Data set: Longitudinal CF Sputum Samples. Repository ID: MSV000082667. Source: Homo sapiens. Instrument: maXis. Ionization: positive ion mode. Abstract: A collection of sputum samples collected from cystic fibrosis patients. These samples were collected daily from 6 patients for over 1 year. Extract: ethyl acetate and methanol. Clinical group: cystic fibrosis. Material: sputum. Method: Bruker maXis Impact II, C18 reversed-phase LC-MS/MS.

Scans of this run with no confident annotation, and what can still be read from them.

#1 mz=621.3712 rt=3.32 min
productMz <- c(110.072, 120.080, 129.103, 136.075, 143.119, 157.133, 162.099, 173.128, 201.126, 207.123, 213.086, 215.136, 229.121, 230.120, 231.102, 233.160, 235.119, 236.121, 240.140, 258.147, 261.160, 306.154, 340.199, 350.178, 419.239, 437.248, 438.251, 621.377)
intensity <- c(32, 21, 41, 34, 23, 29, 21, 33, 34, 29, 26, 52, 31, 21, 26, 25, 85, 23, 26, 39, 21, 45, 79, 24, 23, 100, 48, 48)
ion <- c("C5H8N3+", "C8H10N+", "C6H13N2O+", "C8H10NO+", NA, "C8H17N2O+", NA, "C8H17N2O2+", NA, "C9H19O5+", "C7H11N5O3+•", NA, "C13H15N3O+•", NA, "C14H15O3+", "C9H21N4O3+", "C11H15N4O2+", NA, NA, "C14H18N4O+•", "C15H21N2O2+", "C13H24NO7+", NA, "C11H24N7O6+", "C20H31N6O4+", "C15H33N8O7+", NA, "C29H49N8O7+ (precursor)")
Result: Likely formula C29H48N8O7 ([M+H]+, ion C29H49N8O7+). Class: Polypeptides. This scan alone may not settle the call.

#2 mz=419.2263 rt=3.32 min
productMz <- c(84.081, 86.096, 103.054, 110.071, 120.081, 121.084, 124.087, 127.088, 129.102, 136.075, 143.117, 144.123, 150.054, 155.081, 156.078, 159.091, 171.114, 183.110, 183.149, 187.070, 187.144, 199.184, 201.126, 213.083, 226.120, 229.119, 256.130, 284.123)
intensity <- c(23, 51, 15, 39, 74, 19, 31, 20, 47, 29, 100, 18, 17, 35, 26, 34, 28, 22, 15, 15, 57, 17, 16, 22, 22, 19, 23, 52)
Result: Low-mass fragments fit 159.091 C10H11N2+, 155.081 C7H11N2O2+, 129.102 C6H13N2O+, 124.087 C6H10N3+, 120.081 C8H10N+, 110.071 C5H8N3+, 103.054 C8H7+, 84.081 C5H10N+. Commonly read as 159.091 (tryptophan immonium), 120.081 (phenylalanine immonium), 110.071 (histidine immonium), though other structures fit.

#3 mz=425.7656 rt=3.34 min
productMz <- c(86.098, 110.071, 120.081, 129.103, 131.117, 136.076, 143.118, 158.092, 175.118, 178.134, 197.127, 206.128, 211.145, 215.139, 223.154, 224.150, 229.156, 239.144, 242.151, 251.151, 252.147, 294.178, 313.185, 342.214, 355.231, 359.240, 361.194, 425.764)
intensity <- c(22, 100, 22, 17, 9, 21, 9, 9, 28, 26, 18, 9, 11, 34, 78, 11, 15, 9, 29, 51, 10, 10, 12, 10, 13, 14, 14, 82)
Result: Low-mass fragments fit 143.118 C7H15N2O+, 136.076 C8H10NO+, 129.103 C6H13N2O+, 120.081 C8H10N+, 110.071 C5H8N3+. Commonly read as 136.076 (tyrosine immonium), 120.081 (phenylalanine immonium), 110.071 (histidine immonium), though other structures fit.

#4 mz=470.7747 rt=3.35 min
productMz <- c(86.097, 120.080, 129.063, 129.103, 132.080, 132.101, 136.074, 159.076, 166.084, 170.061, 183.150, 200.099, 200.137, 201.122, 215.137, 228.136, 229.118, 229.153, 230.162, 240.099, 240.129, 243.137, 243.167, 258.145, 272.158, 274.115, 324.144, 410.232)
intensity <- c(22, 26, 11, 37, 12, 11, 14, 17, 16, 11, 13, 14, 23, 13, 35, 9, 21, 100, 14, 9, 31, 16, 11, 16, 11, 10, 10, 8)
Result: Low-mass fragments fit 159.076 C6H11N2O3+, 132.080 C9H10N+, 86.097 C5H12N+. Commonly read as 86.097 (leucine or isoleucine immonium), though other structures fit.

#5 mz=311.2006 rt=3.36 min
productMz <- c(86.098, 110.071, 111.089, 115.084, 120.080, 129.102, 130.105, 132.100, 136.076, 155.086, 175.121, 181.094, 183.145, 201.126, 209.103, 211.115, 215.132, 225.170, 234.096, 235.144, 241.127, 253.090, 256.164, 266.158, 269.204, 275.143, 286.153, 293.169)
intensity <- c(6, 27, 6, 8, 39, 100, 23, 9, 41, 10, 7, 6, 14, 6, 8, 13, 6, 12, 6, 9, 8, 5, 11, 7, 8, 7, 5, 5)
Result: Low-mass fragments fit 155.086 C12H11+, 110.071 C5H8N3+. Commonly read as 110.071 (histidine immonium), though other structures fit.

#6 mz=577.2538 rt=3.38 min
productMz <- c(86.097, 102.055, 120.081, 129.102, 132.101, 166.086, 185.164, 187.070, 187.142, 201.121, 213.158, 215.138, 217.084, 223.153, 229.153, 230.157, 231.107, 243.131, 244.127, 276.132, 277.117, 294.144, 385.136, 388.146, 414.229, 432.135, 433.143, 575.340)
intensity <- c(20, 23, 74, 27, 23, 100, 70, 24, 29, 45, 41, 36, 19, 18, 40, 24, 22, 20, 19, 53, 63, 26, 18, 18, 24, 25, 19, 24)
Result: Low-mass fragments fit 102.055 C4H8NO2+.

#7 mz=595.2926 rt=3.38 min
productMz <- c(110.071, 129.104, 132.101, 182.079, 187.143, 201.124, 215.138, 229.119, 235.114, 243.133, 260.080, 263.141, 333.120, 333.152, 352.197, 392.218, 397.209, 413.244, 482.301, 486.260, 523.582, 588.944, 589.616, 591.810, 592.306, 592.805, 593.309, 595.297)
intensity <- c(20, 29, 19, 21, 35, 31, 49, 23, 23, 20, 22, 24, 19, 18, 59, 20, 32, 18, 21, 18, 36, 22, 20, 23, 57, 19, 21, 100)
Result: Low-mass fragments fit 110.071 C5H8N3+. Commonly read as 110.071 (histidine immonium), though other structures fit.

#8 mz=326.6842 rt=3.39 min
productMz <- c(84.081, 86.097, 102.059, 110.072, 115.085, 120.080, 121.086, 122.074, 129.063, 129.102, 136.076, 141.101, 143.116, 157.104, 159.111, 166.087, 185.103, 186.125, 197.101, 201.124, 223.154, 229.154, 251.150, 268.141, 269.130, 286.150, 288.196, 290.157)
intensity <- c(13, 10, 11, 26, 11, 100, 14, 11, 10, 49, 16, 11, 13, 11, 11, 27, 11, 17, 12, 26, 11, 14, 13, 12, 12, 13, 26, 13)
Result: Low-mass fragments fit 120.080 C8H10N+, 110.072 C5H8N3+, 84.081 C5H10N+. Commonly read as 120.080 (phenylalanine immonium), 110.072 (histidine immonium), though other structures fit.

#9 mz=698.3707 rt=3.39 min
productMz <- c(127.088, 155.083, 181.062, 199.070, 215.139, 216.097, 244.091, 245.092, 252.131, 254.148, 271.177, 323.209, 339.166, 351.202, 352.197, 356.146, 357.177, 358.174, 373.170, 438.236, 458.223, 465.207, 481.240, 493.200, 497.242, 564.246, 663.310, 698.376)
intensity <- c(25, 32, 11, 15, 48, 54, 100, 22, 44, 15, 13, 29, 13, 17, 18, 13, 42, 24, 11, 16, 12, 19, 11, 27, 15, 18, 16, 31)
ion <- c(NA, NA, NA, "C6H9N5O3+•", "C10H19N2O3+", "C8H14N3O4+", "C7H12N6O4+•", NA, NA, NA, "C12H23N4O3+", "C18H29NO4+•", NA, NA, NA, NA, "C15H25N4O6+", NA, NA, NA, "C19H32N5O8+", "C19H33N2O11+", NA, "C18H31N5O11+•", NA, NA, NA, "C31H52N7O11+ (precursor)")
Result: Ion formula probably C31H52N7O11+. This scan alone may not settle the call.

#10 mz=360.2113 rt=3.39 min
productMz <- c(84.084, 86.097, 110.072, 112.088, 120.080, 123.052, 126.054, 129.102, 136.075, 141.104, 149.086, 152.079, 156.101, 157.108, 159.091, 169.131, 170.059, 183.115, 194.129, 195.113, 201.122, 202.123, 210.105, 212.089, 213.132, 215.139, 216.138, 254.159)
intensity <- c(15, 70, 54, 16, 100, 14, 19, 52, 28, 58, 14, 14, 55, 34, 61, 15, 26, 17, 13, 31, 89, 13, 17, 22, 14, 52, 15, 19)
ion <- c(NA, "C5H12N+", "C5H8N3+", NA, "C8H10N+", NA, "C6H8NO2+", "C6H13N2O+", NA, NA, NA, NA, "C8H14NO2+", NA, "C10H11N2+", NA, NA, NA, "C10H16N3O+", "C10H15N2O2+", "C9H17N2O3+", "C13H16NO+", "C15H14O+•", NA, NA, "C10H19N2O3+", "C14H18NO+", "C10H24NO6+")
Result: Ion formula probably C16H30N3O6+. This scan alone may not settle the call.
Possible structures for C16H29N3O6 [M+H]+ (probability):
- 9% Asp-Ile-Leu, CCC(C)C(NC(=O)C(N)CC(=O)O)C(=O)NC(CC(C)C)C(=O)O
- 7% Asp-Leu-Leu, CC(C)CC(NC(=O)C(CC(C)C)NC(=O)C(N)CC(=O)O)C(=O)O
- 6% Asp-Ile-Ile, CCC(C)C(NC(=O)C(NC(=O)C(N)CC(=O)O)C(C)CC)C(=O)O
- 5% Leu-Asp-Leu, CC(C)CC(N)C(=O)NC(CC(=O)O)C(=O)NC(CC(C)C)C(=O)O
- 73% none of these

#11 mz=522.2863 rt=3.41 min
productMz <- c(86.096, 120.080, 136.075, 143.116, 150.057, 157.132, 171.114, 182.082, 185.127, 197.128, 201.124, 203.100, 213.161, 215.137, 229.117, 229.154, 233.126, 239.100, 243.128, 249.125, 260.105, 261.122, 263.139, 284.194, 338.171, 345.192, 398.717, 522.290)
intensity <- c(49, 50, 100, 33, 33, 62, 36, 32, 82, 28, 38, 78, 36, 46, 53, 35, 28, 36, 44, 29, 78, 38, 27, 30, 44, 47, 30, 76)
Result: Low-mass fragments fit 120.080 C8H10N+, 86.096 C5H12N+. Commonly read as 120.080 (phenylalanine immonium), 86.096 (leucine or isoleucine immonium), though other structures fit.

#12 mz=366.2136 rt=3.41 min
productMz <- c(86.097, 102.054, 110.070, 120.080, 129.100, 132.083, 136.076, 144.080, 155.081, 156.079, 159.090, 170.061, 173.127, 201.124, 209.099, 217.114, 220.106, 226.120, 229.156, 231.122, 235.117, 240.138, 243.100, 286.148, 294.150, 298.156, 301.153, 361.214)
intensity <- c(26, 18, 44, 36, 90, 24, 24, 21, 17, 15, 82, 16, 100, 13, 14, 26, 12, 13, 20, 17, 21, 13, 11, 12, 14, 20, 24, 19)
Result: Low-mass fragments fit 136.076 C8H10NO+, 102.054 C4H8NO2+, 86.097 C5H12N+. Commonly read as 136.076 (tyrosine immonium), 86.097 (leucine or isoleucine immonium), though other structures fit.

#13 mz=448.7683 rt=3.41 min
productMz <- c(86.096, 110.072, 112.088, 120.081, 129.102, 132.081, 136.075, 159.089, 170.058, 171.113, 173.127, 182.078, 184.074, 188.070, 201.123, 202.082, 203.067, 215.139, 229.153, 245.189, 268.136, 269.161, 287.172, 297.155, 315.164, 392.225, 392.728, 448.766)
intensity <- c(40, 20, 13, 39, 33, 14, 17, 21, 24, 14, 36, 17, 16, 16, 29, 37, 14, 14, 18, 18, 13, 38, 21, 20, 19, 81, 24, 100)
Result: Low-mass fragments fit 171.113 C8H15N2O2+, 136.075 C8H10NO+, 132.081 C9H10N+, 129.102 C6H13N2O+, 120.081 C8H10N+, 110.072 C5H8N3+, 86.096 C5H12N+. Commonly read as 136.075 (tyrosine immonium), 120.081 (phenylalanine immonium), 110.072 (histidine immonium), though other structures fit.

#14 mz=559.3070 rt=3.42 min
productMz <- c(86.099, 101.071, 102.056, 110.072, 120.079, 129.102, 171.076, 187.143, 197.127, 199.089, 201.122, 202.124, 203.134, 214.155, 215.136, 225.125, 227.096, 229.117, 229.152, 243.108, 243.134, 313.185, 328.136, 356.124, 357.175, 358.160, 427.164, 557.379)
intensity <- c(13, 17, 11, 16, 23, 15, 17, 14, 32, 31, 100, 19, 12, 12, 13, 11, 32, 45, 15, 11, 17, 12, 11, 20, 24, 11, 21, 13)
ion <- c(NA, "C4H9N2O+", NA, "C5H8N3+", NA, "C6H13N2O+", "C7H11N2O3+", NA, "C8H15N5O+•", NA, NA, NA, NA, "C10H20N3O2+", NA, "C14H15N3+•", NA, "C10H17N2O4+", NA, NA, "C11H19N2O4+", "C13H29O8+", "C10H22N3O9+", NA, NA, "C15H24N3O7+", NA, NA)
Result: Ion formula probably C24H43N6O9+. This scan alone may not settle the call.

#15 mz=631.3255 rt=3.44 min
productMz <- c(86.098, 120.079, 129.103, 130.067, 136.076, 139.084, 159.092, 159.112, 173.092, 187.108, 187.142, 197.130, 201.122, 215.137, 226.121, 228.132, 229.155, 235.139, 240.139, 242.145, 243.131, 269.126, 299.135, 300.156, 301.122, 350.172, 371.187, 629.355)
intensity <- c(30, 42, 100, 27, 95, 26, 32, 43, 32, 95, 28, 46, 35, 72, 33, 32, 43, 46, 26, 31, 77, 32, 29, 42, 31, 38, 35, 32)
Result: Low-mass fragments fit 173.092 C7H13N2O3+, 159.092 C10H11N2+, 136.076 C8H10NO+, 129.103 C6H13N2O+. Commonly read as 159.092 (tryptophan immonium), 136.076 (tyrosine immonium), though other structures fit.

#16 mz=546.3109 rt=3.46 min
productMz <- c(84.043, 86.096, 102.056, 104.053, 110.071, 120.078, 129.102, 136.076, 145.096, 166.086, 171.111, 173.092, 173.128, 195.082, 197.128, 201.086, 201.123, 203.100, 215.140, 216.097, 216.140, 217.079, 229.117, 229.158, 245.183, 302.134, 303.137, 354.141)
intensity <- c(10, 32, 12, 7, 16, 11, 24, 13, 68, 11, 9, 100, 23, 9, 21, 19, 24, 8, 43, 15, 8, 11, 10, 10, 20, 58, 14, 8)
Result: Low-mass fragments fit 173.092 C7H13N2O3+, 145.096 C6H13N2O2+, 136.076 C8H10NO+, 129.102 C6H13N2O+, 110.071 C5H8N3+, 86.096 C5H12N+. Commonly read as 110.071 (histidine immonium), 86.096 (leucine or isoleucine immonium), though other structures fit.

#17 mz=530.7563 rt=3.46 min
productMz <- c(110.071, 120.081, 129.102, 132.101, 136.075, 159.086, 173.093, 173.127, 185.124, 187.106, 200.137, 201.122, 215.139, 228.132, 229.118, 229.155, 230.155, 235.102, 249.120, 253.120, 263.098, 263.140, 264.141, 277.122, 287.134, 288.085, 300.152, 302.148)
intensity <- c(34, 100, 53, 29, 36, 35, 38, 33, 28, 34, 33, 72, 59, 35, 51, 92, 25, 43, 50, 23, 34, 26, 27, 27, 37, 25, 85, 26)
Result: Low-mass fragments fit 129.102 C6H13N2O+, 120.081 C8H10N+, 110.071 C5H8N3+. Commonly read as 120.081 (phenylalanine immonium), 110.071 (histidine immonium), though other structures fit.

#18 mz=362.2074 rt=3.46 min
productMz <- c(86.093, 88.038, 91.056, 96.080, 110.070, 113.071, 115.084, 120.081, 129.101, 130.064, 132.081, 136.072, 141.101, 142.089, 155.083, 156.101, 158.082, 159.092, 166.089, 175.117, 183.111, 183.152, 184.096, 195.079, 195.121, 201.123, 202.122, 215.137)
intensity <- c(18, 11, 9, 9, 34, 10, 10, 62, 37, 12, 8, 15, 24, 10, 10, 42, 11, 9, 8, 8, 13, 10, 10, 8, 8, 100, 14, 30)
ion <- c(NA, "C3H6NO2+", NA, "C6H10N+", NA, "C5H9N2O+", NA, "C8H10N+", NA, NA, "C9H10N+", "C3H10N3O3+", NA, NA, NA, "C8H14NO2+", NA, "C10H11N2+", NA, NA, NA, NA, "C9H14NO3+", NA, NA, "C9H17N2O3+", "C13H16NO+", NA)
Result: Likely formula C19H27N3O4 ([M+H]+, ion C19H28N3O4+). This scan alone may not settle the call.
Possible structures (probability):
- 25% Phe-Pro-Val, CC(C)C(NC(=O)C1CCCN1C(=O)C(N)Cc1ccccc1)C(=O)O as [M+H]+
- 4% Phe-Ile-Thr, CCC(C)C(NC(=O)C(N)Cc1ccccc1)C(=O)NC(C(=O)O)C(C)O as [M+H-H2O]+
- 71% none of these

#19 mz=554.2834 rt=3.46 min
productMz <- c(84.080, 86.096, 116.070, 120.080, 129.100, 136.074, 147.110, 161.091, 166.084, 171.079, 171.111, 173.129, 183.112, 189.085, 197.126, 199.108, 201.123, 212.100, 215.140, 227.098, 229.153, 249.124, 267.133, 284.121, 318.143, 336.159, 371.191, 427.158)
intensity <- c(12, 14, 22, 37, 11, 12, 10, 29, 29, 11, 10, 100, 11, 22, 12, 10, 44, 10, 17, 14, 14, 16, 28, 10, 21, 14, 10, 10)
ion <- c("C5H10N+", "C5H12N+", "C5H10NO2+", "C8H10N+", NA, NA, NA, NA, NA, "C10H9N3+•", NA, "C8H17N2O2+", "C9H15N2O2+", NA, "C8H15N5O+•", "C9H15N2O3+", "C9H17N2O3+", NA, NA, "C5H15N4O6+", NA, "C13H17N2O3+", NA, NA, NA, NA, "C16H27N4O6+", "C18H25N3O9+•")
Result: Likely formula C25H39N5O9 ([M+H]+, ion C25H40N5O9+).
